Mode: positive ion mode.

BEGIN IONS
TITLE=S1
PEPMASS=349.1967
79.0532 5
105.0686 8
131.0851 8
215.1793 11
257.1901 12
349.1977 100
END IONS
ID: Ion formula probably C18H30NaO5+. A better scan would help confirm this. Elutes at 701 s.
Annotated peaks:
  79.0532 C6H7+
  105.0686 C8H9+
  131.0851 C10H11+
  215.1793 C16H23+
  257.1901 C18H25O+ loss of H5NaO4
  349.1977 C18H30NaO5+ (precursor)

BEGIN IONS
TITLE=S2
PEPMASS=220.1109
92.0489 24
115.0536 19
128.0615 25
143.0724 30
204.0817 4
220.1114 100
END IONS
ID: [M+H]+ of C16H13N, probably N-phenyl-2H-naphthalen-1-imine, C1=Cc2ccccc2C(=Nc2ccccc2)C1. Likely class: Naphthalenes. Elutes at 770 s.
Annotated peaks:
  92.0489 C6H6N+
  115.0536 C9H7+
  128.0615 C10H8+•
  143.0724 C10H9N+•
  220.1114 C16H14N+ (precursor)
Chance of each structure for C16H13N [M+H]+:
  N-phenyl-2H-naphthalen-1-imine, C1=Cc2ccccc2C(=Nc2ccccc2)C1, p=72%
  N-phenyl-1H-naphthalen-2-imine, C1=Cc2ccccc2CC1=Nc1ccccc1, p=6%
  something else, p=22%

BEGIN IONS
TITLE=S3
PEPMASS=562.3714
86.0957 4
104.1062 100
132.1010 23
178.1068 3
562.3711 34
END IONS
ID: [M+H]+ of C32H51NO7; a weak lead is LDGCC 22:6, CCC=CCC=CCC=CCC=CCC=CCC=CCCC(=O)OCC(O)COC(OCC[N+](C)(C)C)C(=O)[O-] or something close to it. Elutes at 773 s.
Annotated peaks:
  104.1062 C5H14NO+
  132.1010 C6H14NO2+
  562.3711 C32H52NO7+ (precursor)
Chance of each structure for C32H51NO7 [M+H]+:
  LDGCC 22:6, CCC=CCC=CCC=CCC=CCC=CCC=CCCC(=O)OCC(O)COC(OCC[N+](C)(C)C)C(=O)[O-], p=67%
  CCC=CCC=CCC=CCC=CCC=CCC=CCCC(=O)OC(CO)COC(OCC[N+](C)(C)C)C(=O)[O-] (in silico), p=3%
  something else, p=30%

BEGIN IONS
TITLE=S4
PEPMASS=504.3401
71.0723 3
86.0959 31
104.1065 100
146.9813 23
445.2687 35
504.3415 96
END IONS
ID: A weak lead: LPC O-16:0, C24H52NO6P, [M+Na]+. Elutes at 786 s.
Annotated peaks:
  86.0959 C5H12N+
  104.1065 C5H14NO+
  146.9813 C2H5NaO4P+
  445.2687 C21H43NaO6P+ loss of C3H9N
  504.3415 C24H52NNaO6P+ (precursor)

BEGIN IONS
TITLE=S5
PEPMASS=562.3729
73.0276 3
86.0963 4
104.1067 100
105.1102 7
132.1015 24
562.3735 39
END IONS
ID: [M+H]+ of C32H51NO7; a weak lead is LDGCC 22:6, CCC=CCC=CCC=CCC=CCC=CCC=CCCC(=O)OCC(O)COC(OCC[N+](C)(C)C)C(=O)[O-] or something close to it. Elutes at 803 s.
Annotated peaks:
  104.1067 C5H14NO+
  132.1015 C6H14NO2+
  562.3735 C32H52NO7+ (precursor)
Chance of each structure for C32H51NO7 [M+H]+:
  LDGCC 22:6, CCC=CCC=CCC=CCC=CCC=CCC=CCCC(=O)OCC(O)COC(OCC[N+](C)(C)C)C(=O)[O-], p=66%
  CCC=CCC=CCC=CCC=CCC=CCC=CCCC(=O)OC(CO)COC(OCC[N+](C)(C)C)C(=O)[O-] (in silico), p=3%
  something else, p=31%

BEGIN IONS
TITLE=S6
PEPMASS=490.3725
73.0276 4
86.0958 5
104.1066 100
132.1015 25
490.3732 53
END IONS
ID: Likely LDGCC 16:0, CCCCCCCCCCCCCCCC(=O)OCC(O)COC(OCC[N+](C)(C)C)C(=O)[O-] or a close isomer (C26H51NO7, [M+H]+). Elutes at 840 s.
Annotated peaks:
  86.0958 C5H12N+
  104.1066 C5H14NO+
  132.1015 C6H14NO2+
  490.3732 C26H52NO7+ (precursor)
Chance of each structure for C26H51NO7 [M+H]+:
  LDGCC 16:0, CCCCCCCCCCCCCCCC(=O)OCC(O)COC(OCC[N+](C)(C)C)C(=O)[O-], p=84%
  something else, p=16%

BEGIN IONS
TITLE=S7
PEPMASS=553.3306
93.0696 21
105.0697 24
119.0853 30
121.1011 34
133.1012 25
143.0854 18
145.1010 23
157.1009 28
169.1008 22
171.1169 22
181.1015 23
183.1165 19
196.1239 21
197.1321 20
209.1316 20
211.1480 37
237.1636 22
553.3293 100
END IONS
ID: Candidate ion formulas, none certain: C37H45O4+ 0.56. The first would be C37H44O4 as [M+H]+. If C37H45O4+: peaks explained: 237.1636 C18H21+, 211.1480 C16H19+, 209.1316 C16H17+, 197.1321 C15H17+, 183.1165 C14H15+, 181.1015 C14H13+, 171.1169 C13H15+, 169.1008 C13H13+, 157.1009 C12H13+, 145.1010 C11H13+, 143.0854 C11H11+, 133.1012 C10H13+, 121.1011 C9H13+, 119.0853 C9H11+, 105.0697 C8H9+, 93.0696 C7H9+. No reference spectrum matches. Elutes at 921 s.

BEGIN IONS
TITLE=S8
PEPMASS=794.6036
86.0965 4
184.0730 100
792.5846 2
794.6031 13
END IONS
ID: Ion C46H85NO7P+, likely [M+H]+ of C46H84NO7P; structure open. Elutes at 927 s.

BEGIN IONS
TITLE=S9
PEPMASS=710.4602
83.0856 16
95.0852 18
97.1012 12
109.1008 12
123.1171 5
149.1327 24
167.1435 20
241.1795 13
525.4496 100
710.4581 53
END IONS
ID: Ion formula probably C35H69NO11P+. Elutes at 958 s.
Annotated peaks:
  83.0856 C6H11+
  95.0852 C7H11+
  97.1012 C7H13+
  109.1008 C8H13+
  123.1171 C9H15+
  149.1327 C11H17+
  241.1795 C14H25O3+
  525.4496 C32H61O5+
  710.4581 C35H69NO11P+ (precursor)

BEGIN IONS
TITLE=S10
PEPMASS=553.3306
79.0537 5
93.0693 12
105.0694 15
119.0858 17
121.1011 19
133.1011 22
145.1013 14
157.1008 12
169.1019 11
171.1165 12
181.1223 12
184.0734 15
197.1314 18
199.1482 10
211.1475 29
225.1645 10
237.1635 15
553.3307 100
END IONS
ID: By mass alone: 171.1165 C13H15+, 157.1008 C12H13+, 145.1013 C11H13+, 133.1011 C10H13+, 121.1011 C9H13+, 119.0858 C9H11+, 105.0694 C8H9+, 93.0693 C7H9+, 79.0537 C6H7+. Formula: undetermined. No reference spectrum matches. Elutes at 963 s.

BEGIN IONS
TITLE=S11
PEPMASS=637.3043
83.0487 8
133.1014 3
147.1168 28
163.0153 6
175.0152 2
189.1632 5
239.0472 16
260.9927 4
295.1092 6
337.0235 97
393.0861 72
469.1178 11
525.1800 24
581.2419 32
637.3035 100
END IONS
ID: [M+H]+ of C33H50O8P2; best candidate, uncertain: CC(C)(C)c1ccc(OP2(=O)OCC3(CO2)COP(=O)(Oc2ccc(C(C)(C)C)cc2C(C)(C)C)OC3)c(C(C)(C)C)c1. Elutes at 988 s.
Annotated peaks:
  83.0487 C5H7O+
  147.1168 C11H15+
  163.0153 C5H8O4P+
  189.1632 C14H21+
  393.0861 C15H23O8P2+
  469.1178 C21H27O8P2+
  525.1800 C25H35O8P2+
  581.2419 C29H43O8P2+ loss of C4H8
  637.3035 C33H51O8P2+ (precursor)
Chance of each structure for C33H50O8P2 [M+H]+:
  CC(C)(C)c1ccc(OP2(=O)OCC3(CO2)COP(=O)(Oc2ccc(C(C)(C)C)cc2C(C)(C)C)OC3)c(C(C)(C)C)c1, p=63%
  something else, p=37%

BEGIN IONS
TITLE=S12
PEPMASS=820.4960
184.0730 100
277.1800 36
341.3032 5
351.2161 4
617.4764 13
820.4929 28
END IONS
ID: Ion formula probably C41H75NO13P+. Elutes at 992 s.
Annotated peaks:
  277.1800 C17H25O3+
  341.3032 C21H41O3+
  351.2161 C20H31O5+
  617.4764 C38H65O6+
  820.4929 C41H75NO13P+ (precursor)

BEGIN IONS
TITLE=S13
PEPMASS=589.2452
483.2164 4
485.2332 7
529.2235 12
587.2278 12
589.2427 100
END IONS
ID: Ion formula probably C35H33N4O5+. Elutes at 1001 s.
Annotated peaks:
  529.2235 C33H29N4O3+ loss of C2H4O2
  589.2427 C35H33N4O5+ (precursor)
Chance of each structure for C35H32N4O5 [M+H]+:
  C=Cc1c(C)c2cc3nc(c4c5[nH]c(cc6nc(cc1[nH]2)C(C)=C6CC)c(C)c5C(=O)C4C(=O)OC)C(C=CC(=O)O)=C3C, p=43%
  something else, p=57%

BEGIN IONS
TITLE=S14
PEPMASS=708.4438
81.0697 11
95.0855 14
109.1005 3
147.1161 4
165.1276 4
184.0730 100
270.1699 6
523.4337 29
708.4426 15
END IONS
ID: A weak lead: PS 29:1;O, C35H66NO11P, [M+H]+. Elutes at 1003 s.
Annotated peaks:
  81.0697 C6H9+
  95.0855 C7H11+
  147.1161 C11H15+
  270.1699 C14H24NO4+
  523.4337 C32H59O5+
  708.4426 C35H67NO11P+ (precursor)

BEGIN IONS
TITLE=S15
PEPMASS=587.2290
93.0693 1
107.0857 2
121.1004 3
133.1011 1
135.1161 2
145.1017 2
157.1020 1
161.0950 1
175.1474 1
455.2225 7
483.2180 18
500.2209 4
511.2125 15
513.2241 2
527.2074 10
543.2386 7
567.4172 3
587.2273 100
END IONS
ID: Losses from the precursor: CO2 to 543.2386, C2H4O2 to 527.2074. By mass alone: 135.1161 C10H15+, 133.1011 C10H13+, 121.1004 C9H13+, 107.0857 C8H11+, 93.0693 C7H9+. Formula: undetermined. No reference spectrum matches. Elutes at 1014 s.

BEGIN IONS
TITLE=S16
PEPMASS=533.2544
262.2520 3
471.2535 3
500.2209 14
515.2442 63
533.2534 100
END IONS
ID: Ion C33H33N4O3+, likely [M+H]+ of C33H32N4O3; structure open. Likely class: Tetrapyrroles and derivatives. Elutes at 1017 s.
Annotated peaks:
  471.2535 C32H31N4+ loss of CH2O3
  500.2209 C32H28N4O2+•
  515.2442 C33H31N4O2+ loss of H2O
  533.2534 C33H33N4O3+ (precursor)

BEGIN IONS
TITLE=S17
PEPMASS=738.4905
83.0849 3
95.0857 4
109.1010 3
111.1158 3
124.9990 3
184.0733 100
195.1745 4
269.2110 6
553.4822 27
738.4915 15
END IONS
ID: Candidate ion formulas, none certain: C37H73NO11P+ 0.19. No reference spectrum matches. Elutes at 1027 s.

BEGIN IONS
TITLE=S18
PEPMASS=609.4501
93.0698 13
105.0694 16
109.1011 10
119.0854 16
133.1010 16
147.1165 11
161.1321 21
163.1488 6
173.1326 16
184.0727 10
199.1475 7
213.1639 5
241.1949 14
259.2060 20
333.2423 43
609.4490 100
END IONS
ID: Ion formula probably C39H61O5+. Elutes at 1037 s.
Annotated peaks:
  93.0698 C7H9+
  105.0694 C8H9+
  109.1011 C8H13+
  119.0854 C9H11+
  133.1010 C10H13+
  147.1165 C11H15+
  161.1321 C12H17+
  173.1326 C13H17+
  199.1475 C15H19+
  213.1639 C16H21+
  241.1949 C18H25+
  259.2060 C18H27O+
  333.2423 C21H33O3+
  609.4490 C39H61O5+ (precursor)

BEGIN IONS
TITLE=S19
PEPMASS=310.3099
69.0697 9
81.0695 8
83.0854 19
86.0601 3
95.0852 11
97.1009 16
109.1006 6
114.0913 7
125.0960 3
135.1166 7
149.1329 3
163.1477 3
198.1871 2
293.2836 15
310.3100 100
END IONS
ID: A weak lead: FA 20:1 amide, C20H39NO, [M+H]+. Elutes at 1045 s.
Annotated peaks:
  69.0697 C5H9+
  81.0695 C6H9+
  83.0854 C6H11+
  86.0601 C4H8NO+
  95.0852 C7H11+
  97.1009 C7H13+
  109.1006 C8H13+
  114.0913 C6H12NO+
  125.0960 C8H13O+
  135.1166 C10H15+
  163.1477 C12H19+
  293.2836 C20H37O+ loss of NH3
  310.3100 C20H40NO+ (precursor)

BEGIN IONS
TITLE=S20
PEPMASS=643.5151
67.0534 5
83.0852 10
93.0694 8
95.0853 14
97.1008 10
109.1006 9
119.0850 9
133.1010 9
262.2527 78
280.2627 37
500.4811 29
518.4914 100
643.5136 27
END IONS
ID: Ion C36H72N2O5P+, likely [M+H]+ of C36H71N2O5P; structure open. Elutes at 1074 s.
Annotated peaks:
  67.0534 C5H7+
  83.0852 C6H11+
  93.0694 C7H9+
  95.0853 C7H11+
  97.1008 C7H13+
  109.1006 C8H13+
  119.0850 C9H11+
  133.1010 C10H13+
  262.2527 C18H32N+
  280.2627 C18H34NO+
  500.4811 C34H62NO+
  518.4914 C34H64NO2+
  643.5136 C36H72N2O5P+ (precursor)
Chance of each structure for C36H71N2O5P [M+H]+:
  CCCCCCCCCC=CCCC=CC(O)C(COP(=O)(O)CCN)NC(=O)CCCCCCCCCCCCCCC, p=57%
  something else, p=43%

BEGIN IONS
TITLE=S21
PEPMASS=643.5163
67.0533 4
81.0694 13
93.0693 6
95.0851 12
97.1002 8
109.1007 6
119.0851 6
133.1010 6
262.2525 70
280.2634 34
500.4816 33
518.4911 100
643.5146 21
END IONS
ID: Ion C36H72N2O5P+, likely [M+H]+ of C36H71N2O5P; structure open. Elutes at 1108 s.
Annotated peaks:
  81.0694 C6H9+
  93.0693 C7H9+
  95.0851 C7H11+
  97.1002 C7H13+
  109.1007 C8H13+
  119.0851 C9H11+
  133.1010 C10H13+
  262.2525 C18H32N+
  280.2634 C18H34NO+
  500.4816 C34H62NO+
  518.4911 C34H64NO2+
  643.5146 C36H72N2O5P+ (precursor)
Chance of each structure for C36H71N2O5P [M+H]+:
  CCCCCCCCCC=CCCC=CC(O)C(COP(=O)(O)CCN)NC(=O)CCCCCCCCCCCCCCC, p=57%
  something else, p=43%

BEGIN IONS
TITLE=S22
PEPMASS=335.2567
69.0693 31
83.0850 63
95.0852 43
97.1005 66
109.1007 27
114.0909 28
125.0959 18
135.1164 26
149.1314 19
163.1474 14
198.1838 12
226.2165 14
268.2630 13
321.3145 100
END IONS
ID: By mass alone: 163.1474 C12H19+, 149.1314 C11H17+, 135.1164 C10H15+, 125.0959 C8H13O+, 109.1007 C8H13+, 97.1005 C7H13+, 95.0852 C7H11+, 83.0850 C6H11+, 69.0693 C5H9+. Formula: undetermined. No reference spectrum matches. Elutes at 1142 s.

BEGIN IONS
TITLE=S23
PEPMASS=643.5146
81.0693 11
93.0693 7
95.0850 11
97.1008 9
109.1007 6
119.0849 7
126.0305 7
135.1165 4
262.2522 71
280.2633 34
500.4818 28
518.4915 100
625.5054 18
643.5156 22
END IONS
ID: Ion C36H72N2O5P+, likely [M+H]+ of C36H71N2O5P; structure open. Elutes at 1148 s.
Annotated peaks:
  81.0693 C6H9+
  93.0693 C7H9+
  95.0850 C7H11+
  97.1008 C7H13+
  109.1007 C8H13+
  119.0849 C9H11+
  126.0305 C2H9NO3P+
  135.1165 C10H15+
  262.2522 C18H32N+
  280.2633 C18H34NO+
  500.4818 C34H62NO+
  518.4915 C34H64NO2+
  625.5054 C36H70N2O4P+ loss of H2O
  643.5156 C36H72N2O5P+ (precursor)
Chance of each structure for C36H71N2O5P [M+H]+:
  CCCCCCCCCC=CCCC=CC(O)C(COP(=O)(O)CCN)NC(=O)CCCCCCCCCCCCCCC, p=57%
  something else, p=43%

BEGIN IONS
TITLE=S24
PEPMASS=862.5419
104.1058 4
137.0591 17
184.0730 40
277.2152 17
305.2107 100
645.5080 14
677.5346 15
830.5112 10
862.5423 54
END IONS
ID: Ion formula probably C44H81NO13P+. Elutes at 1161 s.
Annotated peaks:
  137.0591 C8H9O2+
  277.2152 C18H29O2+
  305.2107 C19H29O3+
  645.5080 C40H69O6+
  677.5346 C41H73O7+
  830.5112 C43H77NO12P+ loss of CH4O
  862.5423 C44H81NO13P+ (precursor)
Chance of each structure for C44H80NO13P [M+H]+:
  CCCCCCCCCCCCCCCCCC(=O)OCC(COP(=O)(O)OCC(N)C(=O)O)OC(=O)CCCCCCC1C(O)CC(=O)C1C=CC(O)CCCCC, p=7%
  CCCCCCCCCCCCCCCCCC(=O)OC(COC(=O)CCCCCCC1C(=O)CC(O)C1C=CC(O)CCCCC)COP(=O)(O)OCC(N)C(=O)O, p=5%
  something else, p=88%

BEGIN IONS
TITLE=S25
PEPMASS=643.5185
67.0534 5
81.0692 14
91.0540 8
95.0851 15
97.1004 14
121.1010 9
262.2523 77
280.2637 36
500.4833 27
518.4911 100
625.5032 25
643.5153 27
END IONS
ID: Ion C36H72N2O5P+, likely [M+H]+ of C36H71N2O5P; structure open. Elutes at 1192 s.
Annotated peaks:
  67.0534 C5H7+
  81.0692 C6H9+
  91.0540 C7H7+
  95.0851 C7H11+
  97.1004 C7H13+
  121.1010 C9H13+
  262.2523 C18H32N+
  280.2637 C18H34NO+
  500.4833 C34H62NO+
  518.4911 C34H64NO2+
  625.5032 C36H70N2O4P+ loss of H2O
  643.5153 C36H72N2O5P+ (precursor)
Chance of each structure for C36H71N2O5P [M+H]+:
  CCCCCCCCCC=CCCC=CC(O)C(COP(=O)(O)CCN)NC(=O)CCCCCCCCCCCCCCC, p=57%
  something else, p=43%

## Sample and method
Organism: Orbicella faveolata
Acquired on: impact II
Study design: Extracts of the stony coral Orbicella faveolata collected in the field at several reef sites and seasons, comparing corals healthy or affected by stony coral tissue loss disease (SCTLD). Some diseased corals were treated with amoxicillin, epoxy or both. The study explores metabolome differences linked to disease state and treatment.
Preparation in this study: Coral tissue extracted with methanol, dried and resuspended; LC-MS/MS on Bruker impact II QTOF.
Time: Fall
Material: coral tissue extract
Project: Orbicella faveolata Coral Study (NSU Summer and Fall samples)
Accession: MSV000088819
